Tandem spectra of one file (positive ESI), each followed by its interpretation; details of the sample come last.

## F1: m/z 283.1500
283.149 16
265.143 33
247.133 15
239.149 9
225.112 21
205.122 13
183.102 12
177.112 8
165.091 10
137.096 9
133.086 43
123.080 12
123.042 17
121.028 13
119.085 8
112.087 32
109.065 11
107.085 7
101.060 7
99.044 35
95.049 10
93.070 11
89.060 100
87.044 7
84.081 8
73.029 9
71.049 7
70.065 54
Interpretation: Tentative formulas, best first: C10H23N2O7+ (score 0.19, explains 62%). Low-mass fragments fit 119.085 C9H11+, 107.085 C8H11+, 93.070 C7H9+, 89.060 C4H9O2+, 87.044 C4H7O2+, 84.081 C5H10N+, 73.029 C3H5O2+, 70.065 C4H8N+. Often a marker: 89.060 (polyethylene glycol unit), 70.065 (proline immonium); isomers are possible. RT 2.1 min.

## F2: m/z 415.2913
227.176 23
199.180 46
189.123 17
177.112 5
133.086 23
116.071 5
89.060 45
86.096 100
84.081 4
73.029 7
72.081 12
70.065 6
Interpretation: Tentative composition C20H39N4O5+. RT 2.0 min.

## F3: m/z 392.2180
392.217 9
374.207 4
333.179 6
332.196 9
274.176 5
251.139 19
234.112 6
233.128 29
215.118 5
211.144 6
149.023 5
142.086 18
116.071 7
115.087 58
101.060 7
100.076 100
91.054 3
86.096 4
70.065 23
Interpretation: Ion C20H30N3O5+, likely [M+H]+ of C20H29N3O5; structure open. RT 2.1 min.

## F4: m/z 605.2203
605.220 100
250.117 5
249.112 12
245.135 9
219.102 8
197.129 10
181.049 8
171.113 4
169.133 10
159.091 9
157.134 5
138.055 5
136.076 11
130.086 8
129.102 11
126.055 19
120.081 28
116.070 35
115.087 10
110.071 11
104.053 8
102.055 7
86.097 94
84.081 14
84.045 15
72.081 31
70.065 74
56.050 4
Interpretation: Low-mass fragments fit 126.055 C6H8NO2+, 120.081 C8H10N+, 116.070 C5H10NO2+, 86.097 C5H12N+, 84.081 C5H10N+, 84.045 C4H6NO+, 72.081 C4H10N+, 70.065 C4H8N+. Often a marker: 120.081 (phenylalanine immonium), 86.097 (leucine or isoleucine immonium), 84.045 (glutamate or glutamine fragment); isomers are possible. RT 2.0 min.

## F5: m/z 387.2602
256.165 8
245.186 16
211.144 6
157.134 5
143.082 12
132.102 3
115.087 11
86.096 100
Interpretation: Ion C18H35N4O5+, likely [M+H]+ of C18H34N4O5; structure open. RT 2.0 min.

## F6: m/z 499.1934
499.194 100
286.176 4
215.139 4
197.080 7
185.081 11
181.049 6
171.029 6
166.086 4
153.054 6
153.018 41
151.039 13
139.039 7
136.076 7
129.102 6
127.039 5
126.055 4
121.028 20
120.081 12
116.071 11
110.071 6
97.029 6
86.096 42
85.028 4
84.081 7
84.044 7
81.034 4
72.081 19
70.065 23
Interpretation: Low-mass fragments fit 120.081 C8H10N+, 116.071 C5H10NO2+, 97.029 C5H5O2+, 86.096 C5H12N+, 84.081 C5H10N+, 84.044 C4H6NO+, 72.081 C4H10N+, 70.065 C4H8N+. Often a marker: 120.081 (phenylalanine immonium), 84.081 (lysine or pipecolate immonium), 84.044 (glutamate or glutamine fragment); isomers are possible. RT 2.0 min.

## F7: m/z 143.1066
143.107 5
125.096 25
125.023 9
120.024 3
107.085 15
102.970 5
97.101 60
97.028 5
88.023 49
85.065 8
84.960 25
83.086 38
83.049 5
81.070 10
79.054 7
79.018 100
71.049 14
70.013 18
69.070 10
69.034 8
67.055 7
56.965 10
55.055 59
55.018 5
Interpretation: Ion C8H15O2+, likely [M+H]+ of C8H14O2; structure open. RT 2.1 min.

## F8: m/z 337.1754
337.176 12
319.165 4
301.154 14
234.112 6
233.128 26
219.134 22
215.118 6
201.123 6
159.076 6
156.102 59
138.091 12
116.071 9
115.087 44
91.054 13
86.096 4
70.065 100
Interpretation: Ion C17H25N2O5+, likely [M+H]+ of C17H24N2O5; structure open. A better scan would help confirm this. RT 2.0 min.

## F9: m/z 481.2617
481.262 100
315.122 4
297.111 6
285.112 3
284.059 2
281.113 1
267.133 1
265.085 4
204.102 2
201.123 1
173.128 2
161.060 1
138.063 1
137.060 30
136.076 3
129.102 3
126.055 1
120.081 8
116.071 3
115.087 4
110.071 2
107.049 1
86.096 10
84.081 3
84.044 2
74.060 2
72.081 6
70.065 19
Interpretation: Low-mass fragments fit 120.081 C8H10N+, 116.071 C5H10NO2+, 115.087 C5H11N2O+, 86.096 C5H12N+, 84.081 C5H10N+, 84.044 C4H6NO+, 72.081 C4H10N+, 70.065 C4H8N+. Often a marker: 120.081 (phenylalanine immonium), 70.065 (proline immonium); isomers are possible. RT 2.0 min.

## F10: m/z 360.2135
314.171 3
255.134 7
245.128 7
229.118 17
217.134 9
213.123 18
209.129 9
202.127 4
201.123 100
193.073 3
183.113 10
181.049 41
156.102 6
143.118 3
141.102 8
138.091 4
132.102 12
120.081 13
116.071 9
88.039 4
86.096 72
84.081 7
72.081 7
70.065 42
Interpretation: Tentatively Leu-Asp-Ile, CCC(C)C(NC(=O)C(CC(=O)O)NC(=O)C(N)CC(C)C)C(=O)O or a related isomer (C16H29N3O6, [M+H]+). RT 2.0 min.
Possible structures for C16H29N3O6 [M+H]+ (probability): Ile-Asp-Ile, CCC(C)C(N)C(=O)NC(CC(=O)O)C(=O)NC(C(=O)O)C(C)CC 0.13; Leu-Asp-Ile, CCC(C)C(NC(=O)C(CC(=O)O)NC(=O)C(N)CC(C)C)C(=O)O 0.08; Ile-Asp-Leu, CCC(C)C(N)C(=O)NC(CC(=O)O)C(=O)NC(CC(C)C)C(=O)O 0.06; Leu-Asp-Leu, CC(C)CC(N)C(=O)NC(CC(=O)O)C(=O)NC(CC(C)C)C(=O)O 0.06; not listed 0.67

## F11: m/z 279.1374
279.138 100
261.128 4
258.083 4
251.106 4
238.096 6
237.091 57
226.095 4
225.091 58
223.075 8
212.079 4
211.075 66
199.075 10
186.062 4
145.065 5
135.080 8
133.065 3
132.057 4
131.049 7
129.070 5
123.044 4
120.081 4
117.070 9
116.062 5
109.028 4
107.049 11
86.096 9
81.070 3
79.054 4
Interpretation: Tentative formulas, best first: C11H23N2O4S+ (score 0.39, explains 90%). Mass differences fit C3H6 to 237.091, C4H8 to 223.075, C5H8 to 211.075. Low-mass fragments fit 129.070 C10H9+, 120.081 C8H10N+, 117.070 C9H9+, 86.096 C5H12N+, 79.054 C6H7+. RT 2.0 min.

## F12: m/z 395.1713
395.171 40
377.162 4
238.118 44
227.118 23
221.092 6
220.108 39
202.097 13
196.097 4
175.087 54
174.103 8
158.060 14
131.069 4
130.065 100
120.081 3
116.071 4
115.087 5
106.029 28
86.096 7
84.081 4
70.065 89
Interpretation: Ion C21H23N4O4+, likely [M+H]+ of C21H22N4O4; structure open. RT 2.1 min.

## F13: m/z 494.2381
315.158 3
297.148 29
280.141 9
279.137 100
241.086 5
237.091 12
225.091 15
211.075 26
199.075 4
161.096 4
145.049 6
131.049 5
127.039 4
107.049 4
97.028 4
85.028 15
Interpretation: Ion C25H36NO9+, likely [M+NH4]+ of C25H32O9; structure open. Much of the strong signal is not assigned to this ion. RT 2.0 min.

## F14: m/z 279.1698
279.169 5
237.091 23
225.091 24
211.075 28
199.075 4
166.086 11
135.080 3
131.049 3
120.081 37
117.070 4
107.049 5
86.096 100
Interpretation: [M+H]+ of C15H22N2O3; probably H-Leu-Phe-OH, CC(C)CC(N)C(=O)NC(Cc1ccccc1)C(=O)O or a near isomer. Class: Carboxylic acids and derivatives. RT 2.0 min.
Possible structures for C15H22N2O3 [M+H]+ (probability): H-Leu-Phe-OH, CC(C)CC(N)C(=O)NC(Cc1ccccc1)C(=O)O 0.37; H-Ile-Phe, CCC(C)C(N)C(=O)NC(Cc1ccccc1)C(=O)O 0.03; not listed 0.60

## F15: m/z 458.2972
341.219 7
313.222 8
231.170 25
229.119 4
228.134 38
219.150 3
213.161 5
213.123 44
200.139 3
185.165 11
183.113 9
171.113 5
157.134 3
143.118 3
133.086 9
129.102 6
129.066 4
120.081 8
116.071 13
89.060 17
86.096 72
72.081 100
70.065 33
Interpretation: Ion C21H40N5O6+, likely [M+H]+ of C21H39N5O6; structure open. RT 2.0 min.

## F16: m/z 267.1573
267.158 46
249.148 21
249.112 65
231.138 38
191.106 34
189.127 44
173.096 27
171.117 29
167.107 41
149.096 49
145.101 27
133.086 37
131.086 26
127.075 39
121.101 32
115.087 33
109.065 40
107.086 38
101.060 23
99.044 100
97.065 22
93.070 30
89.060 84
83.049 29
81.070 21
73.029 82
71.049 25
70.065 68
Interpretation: Low-mass fragments fit 145.101 C11H13+, 121.101 C9H13+, 115.087 C5H11N2O+, 107.086 C8H11+, 93.070 C7H9+, 89.060 C4H9O2+, 73.029 C3H5O2+, 70.065 C4H8N+. Often a marker: 89.060 (polyethylene glycol unit), 70.065 (proline immonium); isomers are possible. RT 2.1 min.

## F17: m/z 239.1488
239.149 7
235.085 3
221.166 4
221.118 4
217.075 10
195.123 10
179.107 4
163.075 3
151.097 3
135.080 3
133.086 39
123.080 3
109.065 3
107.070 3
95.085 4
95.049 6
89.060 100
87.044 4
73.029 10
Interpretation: [M+H]+ of C10H22O6, probably pentaethylene glycol, OCCOCCOCCOCCOCCO. RT 2.0 min.
Possible structures for C10H22O6 [M+H]+ (probability): pentaethylene glycol, OCCOCCOCCOCCOCCO 0.76; not listed 0.24

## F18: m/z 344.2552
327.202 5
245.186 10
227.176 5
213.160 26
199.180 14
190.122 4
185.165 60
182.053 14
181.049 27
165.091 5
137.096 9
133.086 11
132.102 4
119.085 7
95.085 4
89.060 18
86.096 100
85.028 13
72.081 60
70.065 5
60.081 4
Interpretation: Tentatively Val-Leu-Ile, CCC(C)C(NC(=O)C(CC(C)C)NC(=O)C(N)C(C)C)C(=O)O or a related isomer (C17H33N3O4, [M+H]+). Class: Polypeptides. RT 2.1 min.
Possible structures for C17H33N3O4 [M+H]+ (probability): Val-Ile-Ile, CCC(C)C(NC(=O)C(NC(=O)C(N)C(C)C)C(C)CC)C(=O)O 0.06; Val-Ile-Leu, CCC(C)C(NC(=O)C(N)C(C)C)C(=O)NC(CC(C)C)C(=O)O 0.04; Val-Leu-Ile, CCC(C)C(NC(=O)C(CC(C)C)NC(=O)C(N)C(C)C)C(=O)O 0.03; not listed 0.87

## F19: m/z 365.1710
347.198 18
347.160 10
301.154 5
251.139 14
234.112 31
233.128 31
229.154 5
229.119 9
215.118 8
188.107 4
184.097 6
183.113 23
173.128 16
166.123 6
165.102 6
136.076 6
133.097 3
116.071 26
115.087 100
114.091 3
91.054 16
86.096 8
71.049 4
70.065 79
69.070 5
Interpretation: Ion C18H25N2O6+, likely [M+H]+ of C18H24N2O6; structure open. Class: Carboxylic acids and derivatives. RT 2.2 min.

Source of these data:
Source given for the study: environmental samples
Mass spectrometer: Q Exactive
Study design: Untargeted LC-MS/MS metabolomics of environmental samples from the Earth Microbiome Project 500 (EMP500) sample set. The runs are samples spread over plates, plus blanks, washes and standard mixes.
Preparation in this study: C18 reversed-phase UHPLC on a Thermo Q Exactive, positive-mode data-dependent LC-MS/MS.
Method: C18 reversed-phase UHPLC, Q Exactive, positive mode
Study: EMP 500 Metabolomics
